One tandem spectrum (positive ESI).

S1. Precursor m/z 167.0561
167.0561:100[C6H7N4O2+ precursor] 110.0348:17[C4H4N3O+] 151.0610:6 140.0813:4 82.0397:3[C3H4N3+]
ID: Likely 1-Methylxanthine, Cn1c(=O)[nH]c2nc[nH]c2c1=O (C6H6N4O2, [M+H]+).
Ranked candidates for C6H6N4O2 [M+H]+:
  1-Methylxanthine, Cn1c(=O)[nH]c2nc[nH]c2c1=O (0.71)
  other (0.29)
